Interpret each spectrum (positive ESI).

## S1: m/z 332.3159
strong (>30%): 95.086 [C7H11+] 135.117 [C10H15+ loss of C9H27NO3] 149.132 [C11H17+ loss of C8H25NO3] 163.148 [C12H19+ loss of C7H23NO3] 247.242 [C18H31+ loss of CH11NO3]
medium (5-30%): 93.072 97.063 97.102 [C7H13+] 105.037 107.087 [C8H11+] 109.102 [C8H13+] 111.081 [C7H11O+] 111.116 121.102 [C9H13+] 123.118 [C9H15+] 139.113 [C9H15O+ loss of C10H27NO2] 153.127 [C10H17O+ loss of C9H25NO2] 177.166 191.183 195.175 265.252 [C18H33O+ loss of CH9NO2] 266.263
What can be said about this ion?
Best ion formula, uncertain: C19H42NO3+. This spectrum alone may not be enough to confirm it. tR 348 s.

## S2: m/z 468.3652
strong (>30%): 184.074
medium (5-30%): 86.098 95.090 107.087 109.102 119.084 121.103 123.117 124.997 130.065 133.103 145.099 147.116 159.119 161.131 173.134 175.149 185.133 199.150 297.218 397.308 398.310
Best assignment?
By mass alone: 123.117 C9H15+, 121.103 C9H13+, 109.102 C8H13+, 107.087 C8H11+, 86.098 C5H12N+. No formula scored well. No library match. tR 175 s.

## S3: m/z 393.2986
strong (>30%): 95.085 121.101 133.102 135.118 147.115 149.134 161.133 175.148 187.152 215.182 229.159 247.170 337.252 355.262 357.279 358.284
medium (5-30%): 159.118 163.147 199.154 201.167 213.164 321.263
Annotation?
[M+H]+ of C24H40O4; a weak lead is Deoxycholic acid, CC(CCC(=O)O)C1CCC2C3CCC4CC(O)CCC4(C)C3CC(O)C12C or something close to it. tR 195 s.

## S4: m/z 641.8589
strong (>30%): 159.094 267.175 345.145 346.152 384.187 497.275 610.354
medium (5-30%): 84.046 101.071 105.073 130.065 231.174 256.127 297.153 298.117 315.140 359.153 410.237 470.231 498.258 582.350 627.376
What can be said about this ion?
By mass alone: 101.071 C4H9N2O+, 84.046 C4H6NO+. Commonly read as 84.046 (glutamate or glutamine fragment), though other structures fit. No formula scored well. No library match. tR 133 s.

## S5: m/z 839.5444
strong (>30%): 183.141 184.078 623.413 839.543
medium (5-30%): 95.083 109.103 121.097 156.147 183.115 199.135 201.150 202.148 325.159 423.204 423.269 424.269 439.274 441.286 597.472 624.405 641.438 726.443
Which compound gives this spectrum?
No formula scored well. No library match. tR 368 s.

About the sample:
Species: Mus musculus
Instrument: impact
Study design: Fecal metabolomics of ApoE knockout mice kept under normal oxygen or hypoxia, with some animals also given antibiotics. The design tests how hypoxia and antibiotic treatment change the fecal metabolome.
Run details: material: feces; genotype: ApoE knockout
Study: ApoE-Knockout Mice Hypoxia Antibiotics
